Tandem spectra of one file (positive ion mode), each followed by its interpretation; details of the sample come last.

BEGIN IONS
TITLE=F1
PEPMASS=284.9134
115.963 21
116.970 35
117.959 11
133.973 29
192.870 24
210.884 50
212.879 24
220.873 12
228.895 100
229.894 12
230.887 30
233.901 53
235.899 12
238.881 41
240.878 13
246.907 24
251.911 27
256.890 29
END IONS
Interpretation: Reads as inorganic or metal-containing ion. Estimated probability 0.80. RT = 687 s

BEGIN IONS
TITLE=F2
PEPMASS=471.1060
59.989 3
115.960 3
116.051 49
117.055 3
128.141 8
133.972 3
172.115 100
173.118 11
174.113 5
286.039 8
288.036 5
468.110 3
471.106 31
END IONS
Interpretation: Reads as aluminium adduct ion (AlC17H25O12Na+). Estimated probability 0.61. RT = 671 s

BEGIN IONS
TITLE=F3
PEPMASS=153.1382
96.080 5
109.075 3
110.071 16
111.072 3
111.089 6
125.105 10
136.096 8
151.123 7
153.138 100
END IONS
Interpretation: Best ion formula, uncertain: C9H17N2+. A better scan would help confirm this. RT = 728 s

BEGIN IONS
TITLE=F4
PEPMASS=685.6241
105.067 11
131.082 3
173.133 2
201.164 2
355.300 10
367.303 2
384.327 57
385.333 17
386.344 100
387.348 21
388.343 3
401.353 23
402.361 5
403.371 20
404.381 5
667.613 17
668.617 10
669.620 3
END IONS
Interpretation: Best ion formula, uncertain: C44H81N2O3+. Estimated probability 0.59. RT = 633 s.
Peak formulas, by exact mass: 667.613 = C44H79N2O2+ loss of H2O | 401.353 = C26H45N2O+ | 386.344 = C26H44NO+ | 385.333 = C26H43NO+• | 384.327 = C26H42NO+ | 355.300 = C25H39O+
Ranked candidates for C44H80N2O3 [M+H]+: CCCCCCCCCCCCCCCCCC(=O)NCc1cccc(CNC(=O)CCCCCCCCCCC(O)CCCCCC)c1: 26% | other: 74%

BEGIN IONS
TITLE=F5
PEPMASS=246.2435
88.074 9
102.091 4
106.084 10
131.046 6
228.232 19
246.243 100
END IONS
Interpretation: Ion C14H32NO2+, likely [M+H]+ of C14H31NO2; structure open. RT = 274 s

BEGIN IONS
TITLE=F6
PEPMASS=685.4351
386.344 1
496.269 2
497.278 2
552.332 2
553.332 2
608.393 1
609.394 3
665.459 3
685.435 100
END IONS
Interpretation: Best ion formula, uncertain: C42H63NaO4P+. Another ion of the same compound would help confirm this. RT = 678 s

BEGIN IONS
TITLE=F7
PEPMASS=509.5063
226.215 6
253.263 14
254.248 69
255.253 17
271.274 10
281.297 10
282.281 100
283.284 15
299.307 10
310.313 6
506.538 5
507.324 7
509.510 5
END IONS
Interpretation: Ion C32H65N2O2+, likely [M+H]+ of C32H64N2O2; structure open. RT = 637 s

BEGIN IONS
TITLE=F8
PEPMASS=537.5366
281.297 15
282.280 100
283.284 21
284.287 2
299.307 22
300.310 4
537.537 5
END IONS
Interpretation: [M+H]+ of C34H68N2O2; a weak lead is N-[2-(hexadecanoylamino)ethyl]hexadecanamide, CCCCCCCCCCCCCCCC(=O)NCCNC(=O)CCCCCCCCCCCCCCC or something close to it. Estimated probability 0.68. RT = 679 s.
Peak formulas, by exact mass: 537.537 = C34H69N2O2+ (precursor) | 299.307 = C18H39N2O+ | 282.280 = C18H36NO+
Ranked candidates for C34H68N2O2 [M+H]+: N-[2-(hexadecanoylamino)ethyl]hexadecanamide, CCCCCCCCCCCCCCCC(=O)NCCNC(=O)CCCCCCCCCCCCCCC: 68% | other: 32%

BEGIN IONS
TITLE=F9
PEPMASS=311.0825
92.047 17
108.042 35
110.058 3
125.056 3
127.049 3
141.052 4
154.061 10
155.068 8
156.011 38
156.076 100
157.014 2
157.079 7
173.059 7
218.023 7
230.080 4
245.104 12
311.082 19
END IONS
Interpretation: Likely Sulfadimethoxine, COc1cc(NS(=O)(=O)c2ccc(N)cc2)nc(OC)n1 (C12H14N4O4S, [M+H]+). Estimated probability 0.79. RT = 233 s.
Peak formulas, by exact mass: 311.082 = C12H15N4O4S+ (precursor) | 245.104 = C12H13N4O2+ loss of H2O2S | 218.023 = C6H8N3O4S+ from *S(=O)(=O)Nc1cc(OC)nc(OC)n1 | 156.076 = C6H10N3O2+ from *Nc1cc(OC)nc(OC)n1 | 156.011 = C6H6NO2S+ from *S(=O)(=O)c1ccc(N)cc1 | 154.061 = C6H8N3O2+ from *Nc1cc(OC)nc(OC)n1
Ranked candidates for C12H14N4O4S [M+H]+: Sulfadimethoxine, COc1cc(NS(=O)(=O)c2ccc(N)cc2)nc(OC)n1: 79% | sulphamoprine, COc1cc(OC)nc(NS(=O)(=O)c2ccc(N)cc2)n1: 9% | Sulfadoxine, COc1ncnc(NS(=O)(=O)c2ccc(N)cc2)c1OC: 5% | other: 7%

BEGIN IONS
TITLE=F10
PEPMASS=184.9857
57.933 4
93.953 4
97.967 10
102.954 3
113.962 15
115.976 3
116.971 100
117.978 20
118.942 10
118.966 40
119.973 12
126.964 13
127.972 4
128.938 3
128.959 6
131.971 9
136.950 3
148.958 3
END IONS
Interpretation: Reads as inorganic or metal-containing ion. Estimated probability 0.80. RT = 735 s

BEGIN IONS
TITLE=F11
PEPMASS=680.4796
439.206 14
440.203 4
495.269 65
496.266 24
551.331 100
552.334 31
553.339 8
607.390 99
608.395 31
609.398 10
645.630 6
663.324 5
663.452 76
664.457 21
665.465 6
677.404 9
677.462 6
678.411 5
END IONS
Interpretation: Likely Tris(2,4-di-tert-butylphenyl)phosphate, CC(C)(C)c1ccc(OP(=O)(Oc2ccc(C(C)(C)C)cc2C(C)(C)C)Oc2ccc(C(C)(C)C)cc2C(C)(C)C)c(C(C)(C)C)c1 (C42H63O4P, [M+NH4]+). Class: Organic phosphoric acids and derivatives. Estimated probability 0.80. RT = 680 s.
Peak formulas, by exact mass: 663.452 = C42H64O4P+ loss of NH3 | 607.390 = C38H56O4P+ loss of C4H11N | 551.331 = C34H48O4P+ | 439.206 = C26H32O4P+
Ranked candidates for C42H63O4P [M+NH4]+: Tris(2,4-di-tert-butylphenyl)phosphate, CC(C)(C)c1ccc(OP(=O)(Oc2ccc(C(C)(C)C)cc2C(C)(C)C)Oc2ccc(C(C)(C)C)cc2C(C)(C)C)c(C(C)(C)C)c1: 80% | other: 20%

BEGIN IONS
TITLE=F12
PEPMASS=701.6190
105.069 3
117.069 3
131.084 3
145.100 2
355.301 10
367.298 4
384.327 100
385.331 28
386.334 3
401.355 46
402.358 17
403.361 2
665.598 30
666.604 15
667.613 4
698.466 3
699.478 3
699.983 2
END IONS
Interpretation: Best ion formula, uncertain: C44H81N2O4+. Estimated probability 0.67. RT = 544 s.
Peak formulas, by exact mass: 665.598 = C44H77N2O2+ loss of 2 H2O | 401.355 = C26H45N2O+ | 384.327 = C26H42NO+ | 355.301 = C25H39O+
Ranked candidates for C44H80N2O4 [M+H]+: CCCCCCC(O)CCCCCCCCCCC(=O)NCc1cccc(CNC(=O)CCCCCCCCCCC(O)CCCCCC)c1: 28% | CCCCCCC(O)CCCCCCCCCCC(=O)NCc1ccc(CNC(=O)CCCCCCCCCCC(O)CCCCCC)cc1: 17% | CCCCCCCC(O)CCCCCCCCCC(=O)NCc1cccc(CNC(=O)CCCCCCCCCC(O)CCCCCCC)c1: 3% | other: 52%

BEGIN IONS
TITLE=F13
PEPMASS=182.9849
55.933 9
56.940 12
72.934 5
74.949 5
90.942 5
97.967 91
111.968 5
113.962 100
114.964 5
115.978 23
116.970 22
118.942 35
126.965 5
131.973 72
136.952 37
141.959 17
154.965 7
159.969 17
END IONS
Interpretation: Reads as inorganic or metal-containing ion. Estimated probability 0.80. RT = 750 s

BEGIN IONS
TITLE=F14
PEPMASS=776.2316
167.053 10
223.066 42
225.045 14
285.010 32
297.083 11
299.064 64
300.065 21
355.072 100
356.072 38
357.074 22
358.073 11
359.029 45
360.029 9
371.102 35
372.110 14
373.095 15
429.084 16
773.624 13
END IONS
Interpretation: Reads as siloxane background ion. Estimated probability 0.95. RT = 602 s

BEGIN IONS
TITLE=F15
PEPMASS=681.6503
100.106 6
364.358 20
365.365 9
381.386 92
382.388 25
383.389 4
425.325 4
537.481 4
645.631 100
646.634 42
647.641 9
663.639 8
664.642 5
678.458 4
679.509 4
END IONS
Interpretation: [M+H]+ of C42H84N2O4; a weak lead is CCCCCCC(O)CCCCCCCCCCC(=O)NCCCCCCNC(=O)CCCCCCCCCCC(O)CCCCCC or something close to it. Estimated probability 0.51. RT = 548 s.
Peak formulas, by exact mass: 663.639 = C42H83N2O3+ loss of H2O | 645.631 = C42H81N2O2+ loss of 2 H2O | 381.386 = C24H49N2O+ | 364.358 = C24H46NO+
Ranked candidates for C42H84N2O4 [M+H]+: CCCCCCC(O)CCCCCCCCCCC(=O)NCCCCCCNC(=O)CCCCCCCCCCC(O)CCCCCC: 51% | CCCCCCCCC(O)CCCCCCCCC(=O)NCCCCCCNC(=O)CCCCCCCCC(O)CCCCCCCC: 4% | other: 45%

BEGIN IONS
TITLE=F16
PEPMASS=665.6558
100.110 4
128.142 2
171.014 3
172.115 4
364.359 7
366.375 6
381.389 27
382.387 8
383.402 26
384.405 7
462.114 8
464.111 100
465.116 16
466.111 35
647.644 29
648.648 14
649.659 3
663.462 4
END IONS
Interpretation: Composition C42H85N2O3+; not identified further. A better scan would help confirm this. Much of the strong signal is not assigned to this ion. RT = 646 s

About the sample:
Source: Leptospira
Mass spectrometer: maXis
Study design: Three Leptospira strains were grown in two media, a minimal medium and a medium with vitamin B12, to compare their metabolite profiles. Blanks and standard mixes were run alongside the cultures.
Material: standard mix
Run type: standard
Method: C18 LC-MS/MS positive mode, maXis
Title: Leptospira-media-test
Keywords: Leptospira media
MassIVE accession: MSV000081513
